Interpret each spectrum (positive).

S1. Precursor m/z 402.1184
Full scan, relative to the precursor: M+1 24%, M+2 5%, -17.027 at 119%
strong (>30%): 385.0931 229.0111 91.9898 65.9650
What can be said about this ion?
Tentative composition C20H20NO8+. This ion alone may not settle the call. Retention 2.5 min. Energy setting: 23.

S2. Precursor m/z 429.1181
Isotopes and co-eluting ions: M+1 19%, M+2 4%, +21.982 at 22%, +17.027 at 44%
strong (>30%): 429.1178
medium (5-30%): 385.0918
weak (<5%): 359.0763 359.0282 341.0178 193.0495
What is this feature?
Reads as siloxane background ion. This scan alone may not settle the call. Retention 2.5 min. Energy setting: 23.

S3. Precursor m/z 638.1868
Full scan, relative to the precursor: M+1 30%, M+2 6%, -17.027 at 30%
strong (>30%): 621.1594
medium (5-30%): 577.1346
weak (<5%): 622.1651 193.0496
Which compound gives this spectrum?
Tentative composition C32H32NO13+. Retention 2.5 min. Energy setting: 23.
Peak formulas, by exact mass: 577.1346: C30H25O12+ (loss of C2H7NO); 621.1594: C32H29O13+ (loss of NH3)

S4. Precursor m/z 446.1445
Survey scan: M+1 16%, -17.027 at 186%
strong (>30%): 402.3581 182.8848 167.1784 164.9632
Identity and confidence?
Tentative composition C22H24NO9+. This ion alone may not settle the call. Retention 2.6 min. Energy setting: 23.

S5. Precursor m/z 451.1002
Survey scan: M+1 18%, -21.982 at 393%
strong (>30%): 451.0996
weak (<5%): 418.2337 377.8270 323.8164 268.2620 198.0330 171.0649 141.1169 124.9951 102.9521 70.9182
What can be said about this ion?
Tentative composition C22H20NaO9+. This ion alone may not settle the call. Retention 2.6 min. Energy setting: 23.

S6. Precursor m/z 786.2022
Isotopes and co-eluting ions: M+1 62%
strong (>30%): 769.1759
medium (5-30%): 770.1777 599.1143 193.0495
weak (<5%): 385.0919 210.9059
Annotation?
[M+NH4]+ of C40H32O16, probably O=C1OCCOC(=O)c2ccc(cc2)C(=O)OCCOC(=O)c2ccc(cc2)C(=O)OCCOC(=O)c2ccc(cc2)C(=O)OCCOC(=O)c2ccc1cc2. Retention 2.6 min. Energy setting: 23.
Peak formulas, by exact mass: 193.0495: C10H9O4+; 769.1759: C40H33O16+ (loss of NH3)
Chance of each structure for C40H32O16 [M+NH4]+: 0.72 O=C1OCCOC(=O)c2ccc(cc2)C(=O)OCCOC(=O)c2ccc(cc2)C(=O)OCCOC(=O)c2ccc(cc2)C(=O)OCCOC(=O)c2ccc1cc2; 0.28 none of these

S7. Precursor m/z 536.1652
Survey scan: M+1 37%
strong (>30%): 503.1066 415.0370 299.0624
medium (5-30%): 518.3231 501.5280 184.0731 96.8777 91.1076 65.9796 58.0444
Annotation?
Reads as siloxane background ion. Retention 2.6 min. Energy setting: 23.

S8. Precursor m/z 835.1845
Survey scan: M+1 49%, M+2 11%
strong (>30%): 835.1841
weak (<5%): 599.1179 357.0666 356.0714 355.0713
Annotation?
C42H36NaO17+; most likely C42H36O17 as [M+Na]+. No structure assigned. This ion alone may not settle the call. Retention 2.6 min. Energy setting: 23.
Peak formulas, by exact mass: 355.0713: C8H19O15+; 356.0714: C13H17NaO10+•; 599.1179: C32H23O12+; 835.1841: C42H36NaO17+ precursor

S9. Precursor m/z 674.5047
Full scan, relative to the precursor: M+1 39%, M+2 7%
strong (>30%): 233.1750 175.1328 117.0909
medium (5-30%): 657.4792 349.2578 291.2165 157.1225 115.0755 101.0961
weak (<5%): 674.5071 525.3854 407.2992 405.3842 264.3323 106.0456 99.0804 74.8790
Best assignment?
[M+NH4]+ of C33H68O12, probably PPG (11), CC(O)COC(C)COC(C)COC(C)COC(C)COC(C)COC(C)COC(C)COC(C)COC(C)COC(C)CO. Retention 2.6 min. Energy setting: 23.
Peak formulas, by exact mass: 99.0804: C6H11O+; 101.0961: C6H13O+; 115.0755: C6H11O2+; 117.0909: C6H13O2+; 157.1225: C9H17O2+; 175.1328: C9H19O3+; 233.1750: C12H25O4+; 291.2165: C15H31O5+; 349.2578: C18H37O6+; 657.4792: C33H69O12+ (loss of NH3); 674.5071: C33H72NO12+ precursor
Chance of each structure for C33H68O12 [M+NH4]+: 0.70 PPG (11), CC(O)COC(C)COC(C)COC(C)COC(C)COC(C)COC(C)COC(C)COC(C)COC(C)COC(C)CO; 0.30 none of these

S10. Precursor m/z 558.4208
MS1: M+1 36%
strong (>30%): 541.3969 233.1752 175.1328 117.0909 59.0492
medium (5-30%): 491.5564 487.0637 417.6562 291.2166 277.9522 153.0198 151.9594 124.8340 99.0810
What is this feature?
[M+NH4]+ of C27H56O10, probably PPG (9), CC(O)COC(C)COC(C)COC(C)COC(C)COC(C)COC(C)COC(C)COC(C)CO. Class: Organooxygen compounds. Retention 2.6 min. Energy setting: 23.
Peak formulas, by exact mass: 59.0492: C3H7O+; 99.0810: C6H11O+; 117.0909: C6H13O2+; 175.1328: C9H19O3+; 233.1752: C12H25O4+; 291.2166: C15H31O5+
Chance of each structure for C27H56O10 [M+NH4]+: 0.85 PPG (9), CC(O)COC(C)COC(C)COC(C)COC(C)COC(C)COC(C)COC(C)COC(C)CO; 0.15 none of these

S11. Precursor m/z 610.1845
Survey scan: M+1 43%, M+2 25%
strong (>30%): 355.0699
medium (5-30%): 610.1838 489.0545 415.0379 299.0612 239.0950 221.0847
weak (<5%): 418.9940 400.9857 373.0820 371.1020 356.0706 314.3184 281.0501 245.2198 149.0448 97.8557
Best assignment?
Reads as siloxane background ion. Retention 2.6 min. Energy setting: 23.

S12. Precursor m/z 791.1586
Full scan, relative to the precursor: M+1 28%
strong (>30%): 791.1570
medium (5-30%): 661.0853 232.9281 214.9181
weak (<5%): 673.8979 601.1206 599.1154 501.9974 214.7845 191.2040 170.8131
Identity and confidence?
Tentative composition C40H32NaO16+. This ion alone may not settle the call. Retention 2.6 min. Energy setting: 23.

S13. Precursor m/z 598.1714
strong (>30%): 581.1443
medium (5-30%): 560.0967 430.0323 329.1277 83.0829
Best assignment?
Losses from the precursor: NH3 to 581.1443. Retention 2.6 min. Energy setting: 23.

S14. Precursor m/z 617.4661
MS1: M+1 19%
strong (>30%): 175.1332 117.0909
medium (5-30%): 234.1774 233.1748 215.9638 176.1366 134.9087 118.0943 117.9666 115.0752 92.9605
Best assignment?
[M+NH4]+ of C30H62O11; probably PPG (10), CC(O)COC(C)COC(C)COC(C)COC(C)COC(C)COC(C)COC(C)COC(C)COC(C)CO or a near isomer. Class: Organooxygen compounds. What was isolated is the M+1 isotope of that ion. Retention 2.6 min. Energy setting: 23.

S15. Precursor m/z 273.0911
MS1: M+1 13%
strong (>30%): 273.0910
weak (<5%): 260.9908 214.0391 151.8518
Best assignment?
Tentative composition C19H13O2+. This scan alone may not settle the call. Retention 2.6 min. Energy setting: 23.

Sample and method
Sample origin: Homo sapiens
Instrument: Thermo Orbitrap Exploris 240
Study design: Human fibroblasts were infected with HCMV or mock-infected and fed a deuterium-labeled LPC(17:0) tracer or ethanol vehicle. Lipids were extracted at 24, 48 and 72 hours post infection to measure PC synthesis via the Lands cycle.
Strain: HFF-hTERT fibroblasts
Material: cultured fibroblast cells
Time: 24 hours post infection
Treatment: mock infection
Run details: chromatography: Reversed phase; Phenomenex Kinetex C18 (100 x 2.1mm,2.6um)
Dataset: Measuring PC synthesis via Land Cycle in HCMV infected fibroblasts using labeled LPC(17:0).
